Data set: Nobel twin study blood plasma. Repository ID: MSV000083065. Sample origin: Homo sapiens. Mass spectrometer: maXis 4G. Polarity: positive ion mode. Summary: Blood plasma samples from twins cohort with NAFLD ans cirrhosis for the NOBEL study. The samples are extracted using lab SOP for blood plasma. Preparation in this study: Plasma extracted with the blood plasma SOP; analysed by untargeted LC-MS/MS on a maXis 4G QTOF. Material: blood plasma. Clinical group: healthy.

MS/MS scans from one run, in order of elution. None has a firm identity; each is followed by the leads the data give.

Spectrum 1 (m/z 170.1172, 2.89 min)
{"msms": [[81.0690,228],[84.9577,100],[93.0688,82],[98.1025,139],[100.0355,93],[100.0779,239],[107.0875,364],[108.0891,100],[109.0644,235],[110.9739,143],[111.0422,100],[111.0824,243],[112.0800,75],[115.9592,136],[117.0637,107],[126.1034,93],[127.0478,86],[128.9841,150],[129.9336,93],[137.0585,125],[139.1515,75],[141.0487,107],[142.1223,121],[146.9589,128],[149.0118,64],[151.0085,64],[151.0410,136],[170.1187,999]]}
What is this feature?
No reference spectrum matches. Formula: undetermined. Mass differences fit CO to 142.1223. By mass alone: 142.1223 C8H16NO+, 109.0644 C7H9O+, 81.0690 C6H9+.

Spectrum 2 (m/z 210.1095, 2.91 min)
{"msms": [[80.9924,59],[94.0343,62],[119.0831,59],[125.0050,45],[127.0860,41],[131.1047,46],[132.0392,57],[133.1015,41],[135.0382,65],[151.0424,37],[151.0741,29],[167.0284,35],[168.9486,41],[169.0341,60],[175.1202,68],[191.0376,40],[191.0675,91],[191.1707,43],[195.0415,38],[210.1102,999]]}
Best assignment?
Ion formula C9H17NNaO3+; adduct and structure open. Another ion of the same compound would help confirm this.

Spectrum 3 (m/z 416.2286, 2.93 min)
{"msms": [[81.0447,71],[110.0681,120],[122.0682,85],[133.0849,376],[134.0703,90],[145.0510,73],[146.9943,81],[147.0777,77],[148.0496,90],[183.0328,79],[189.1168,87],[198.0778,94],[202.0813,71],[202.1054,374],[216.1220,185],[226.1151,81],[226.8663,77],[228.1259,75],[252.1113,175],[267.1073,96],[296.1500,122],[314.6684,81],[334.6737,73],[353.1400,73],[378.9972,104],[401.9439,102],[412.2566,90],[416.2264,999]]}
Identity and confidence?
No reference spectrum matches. Formula: undetermined. By mass alone: 134.0703 C7H8N3+, 81.0447 C4H5N2+.

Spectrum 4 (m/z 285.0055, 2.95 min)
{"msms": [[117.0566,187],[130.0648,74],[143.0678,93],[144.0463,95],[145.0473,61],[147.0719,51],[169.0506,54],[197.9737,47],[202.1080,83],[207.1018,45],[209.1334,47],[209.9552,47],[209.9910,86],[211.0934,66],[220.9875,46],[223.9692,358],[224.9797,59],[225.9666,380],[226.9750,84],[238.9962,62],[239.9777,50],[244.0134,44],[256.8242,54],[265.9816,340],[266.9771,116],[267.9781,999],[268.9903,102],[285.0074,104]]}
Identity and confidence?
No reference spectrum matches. Formula: undetermined. Mass differences fit NH3 to 267.9781.

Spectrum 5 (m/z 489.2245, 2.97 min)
{"msms": [[86.0966,125,"C5H12N+"],[91.0531,125,"C7H7+"],[104.1088,68],[110.0688,294],[120.0805,227,"C8H10N+"],[123.0455,60],[129.0957,72],[130.0618,69],[136.0740,138,"C6H8N4+•"],[182.0807,153,"C9H12NO3+"],[183.0930,60],[186.9755,59],[192.0223,72],[206.9281,68],[212.1181,216,"C13H14N3+"],[229.1167,83,"C10H17N2O4+"],[234.1347,59,"C11H16N5O+"],[257.1390,146,"C14H17N4O+"],[258.1409,66],[282.9505,93],[285.1349,307],[352.1609,132],[359.7059,69],[445.2768,71],[453.2259,75],[471.2110,81,"C26H27N6O3+ (loss of H2O)"],[487.3498,74],[489.2231,999,"C26H29N6O4+ precursor"]]}
What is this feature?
Ion formula probably C26H29N6O4+.
Chance of each structure for C26H28N6O4 [M+H]+: 22% NC(Cc1cnc[nH]1)C(=O)NC(Cc1ccccc1)C(=O)NC(Cc1c[nH]c2ccccc12)C(=O)O; 16% NC(Cc1ccccc1)C(=O)NC(Cc1cnc[nH]1)C(=O)NC(Cc1c[nH]c2ccccc12)C(=O)O; 62% other

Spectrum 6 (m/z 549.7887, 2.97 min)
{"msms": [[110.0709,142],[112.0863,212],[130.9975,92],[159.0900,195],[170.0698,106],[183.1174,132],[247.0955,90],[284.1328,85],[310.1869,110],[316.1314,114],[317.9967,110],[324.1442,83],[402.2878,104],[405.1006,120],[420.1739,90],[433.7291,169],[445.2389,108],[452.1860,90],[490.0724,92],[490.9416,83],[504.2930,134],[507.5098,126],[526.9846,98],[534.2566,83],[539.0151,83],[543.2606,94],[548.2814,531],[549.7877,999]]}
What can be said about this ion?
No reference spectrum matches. Formula: undetermined. By mass alone: 112.0863 C5H10N3+, 110.0709 C5H8N3+. Commonly read as 110.0709 (histidine immonium), though other structures fit.

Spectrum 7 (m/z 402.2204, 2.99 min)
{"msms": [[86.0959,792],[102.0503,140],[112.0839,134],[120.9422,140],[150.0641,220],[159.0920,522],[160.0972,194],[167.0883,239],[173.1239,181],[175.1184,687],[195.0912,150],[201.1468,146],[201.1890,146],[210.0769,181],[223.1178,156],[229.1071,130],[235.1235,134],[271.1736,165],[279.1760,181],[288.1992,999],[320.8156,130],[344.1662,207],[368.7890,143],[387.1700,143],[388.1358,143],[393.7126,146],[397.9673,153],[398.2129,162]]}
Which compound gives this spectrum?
Ion formula probably C22H32N3O2S+.

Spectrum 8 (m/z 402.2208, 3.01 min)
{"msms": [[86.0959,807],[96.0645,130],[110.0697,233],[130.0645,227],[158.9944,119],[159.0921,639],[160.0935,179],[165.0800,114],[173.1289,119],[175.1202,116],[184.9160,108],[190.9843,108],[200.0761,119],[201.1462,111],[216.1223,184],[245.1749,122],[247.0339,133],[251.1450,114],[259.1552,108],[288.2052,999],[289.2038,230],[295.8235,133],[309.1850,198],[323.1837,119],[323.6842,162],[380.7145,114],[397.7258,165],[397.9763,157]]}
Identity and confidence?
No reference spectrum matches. Formula: undetermined. By mass alone: 130.0645 C9H8N+, 86.0959 C5H12N+. Commonly read as 130.0645 (indole methylene), 86.0959 (leucine or isoleucine immonium), though other structures fit.

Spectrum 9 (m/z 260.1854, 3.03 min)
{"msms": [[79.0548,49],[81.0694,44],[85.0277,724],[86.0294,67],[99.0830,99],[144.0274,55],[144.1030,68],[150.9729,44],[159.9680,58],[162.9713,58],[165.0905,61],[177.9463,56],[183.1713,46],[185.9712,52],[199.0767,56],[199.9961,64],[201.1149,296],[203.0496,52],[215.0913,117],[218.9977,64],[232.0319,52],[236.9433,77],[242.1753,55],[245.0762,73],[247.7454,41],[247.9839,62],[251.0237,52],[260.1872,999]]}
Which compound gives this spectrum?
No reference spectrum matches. Formula: undetermined. By mass alone: 85.0277 C4H5O2+, 81.0694 C6H9+.

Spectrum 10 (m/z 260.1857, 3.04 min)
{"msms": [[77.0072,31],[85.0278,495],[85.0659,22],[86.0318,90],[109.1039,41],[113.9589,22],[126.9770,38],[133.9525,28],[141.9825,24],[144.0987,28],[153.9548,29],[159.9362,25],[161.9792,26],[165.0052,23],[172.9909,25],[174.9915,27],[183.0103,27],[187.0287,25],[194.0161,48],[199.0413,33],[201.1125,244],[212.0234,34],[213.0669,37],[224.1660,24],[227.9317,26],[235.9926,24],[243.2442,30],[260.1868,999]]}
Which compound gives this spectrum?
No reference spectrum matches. Formula: undetermined. Mass differences fit C3H9N to 201.1125. By mass alone: 85.0278 C4H5O2+.

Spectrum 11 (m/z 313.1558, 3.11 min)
{"msms": [[79.0545,38],[80.0249,50],[84.0827,45],[103.0533,58,"C8H7+"],[107.0474,27],[116.8905,33],[120.0794,999,"C8H10N+"],[121.0297,33],[121.0823,104],[121.0989,25],[125.0241,30],[146.0619,31],[157.0616,27],[165.9990,47],[166.0846,58],[187.0072,39],[195.0998,65],[200.0933,50],[213.0083,44],[214.0651,35],[226.9117,32],[258.0705,33],[269.1087,25],[283.1452,27],[287.0610,28],[303.0246,34],[311.1390,67],[313.1552,159,"C18H21N2O3+ precursor"]]}
Which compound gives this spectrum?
Likely formula C18H20N2O3 ([M+H]+, ion C18H21N2O3+). This scan alone may not settle the call.
Chance of each structure for C18H20N2O3 [M+H]+: 29% Phe-Phe, NC(Cc1ccccc1)C(=O)NC(Cc1ccccc1)C(=O)O; 6% 3-phenyl-2-(2-phenylethylcarbamoylamino)propanoic acid, O=C(NCCc1ccccc1)NC(Cc1ccccc1)C(=O)O; 65% other

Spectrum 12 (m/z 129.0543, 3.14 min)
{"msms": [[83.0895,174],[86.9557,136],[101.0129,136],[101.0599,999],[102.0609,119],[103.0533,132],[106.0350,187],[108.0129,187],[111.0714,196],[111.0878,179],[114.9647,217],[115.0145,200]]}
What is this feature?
Ion formula probably C6H9O3+. Much of the strong signal is not assigned to this ion.

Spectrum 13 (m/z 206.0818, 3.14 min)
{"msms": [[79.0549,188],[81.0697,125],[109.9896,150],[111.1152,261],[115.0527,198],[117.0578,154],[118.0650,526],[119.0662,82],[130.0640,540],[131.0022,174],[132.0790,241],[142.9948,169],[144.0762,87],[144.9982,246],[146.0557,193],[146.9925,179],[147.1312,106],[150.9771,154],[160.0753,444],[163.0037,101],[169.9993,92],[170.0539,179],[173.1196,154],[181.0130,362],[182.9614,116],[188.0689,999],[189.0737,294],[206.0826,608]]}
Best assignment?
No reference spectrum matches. Formula: undetermined. Mass differences fit CH2O2 to 160.0753. By mass alone: 144.0762 C5H10N3O2+, 130.0640 C9H8N+, 118.0650 C8H8N+, 81.0697 C6H9+. Commonly read as 130.0640 (indole methylene), though other structures fit.

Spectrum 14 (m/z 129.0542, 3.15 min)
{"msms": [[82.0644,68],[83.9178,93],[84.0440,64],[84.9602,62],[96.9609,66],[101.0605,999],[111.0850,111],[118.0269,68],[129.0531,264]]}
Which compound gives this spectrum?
Likely formula C6H8O3 ([M+H]+, ion C6H9O3+).

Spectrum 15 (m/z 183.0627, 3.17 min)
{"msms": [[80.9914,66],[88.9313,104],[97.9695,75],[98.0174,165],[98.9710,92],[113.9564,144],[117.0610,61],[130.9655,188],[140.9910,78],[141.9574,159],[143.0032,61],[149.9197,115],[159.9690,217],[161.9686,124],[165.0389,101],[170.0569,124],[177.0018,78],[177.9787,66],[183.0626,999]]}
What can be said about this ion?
Likely inorganic or metal-containing ion. This scan alone may not settle the call.
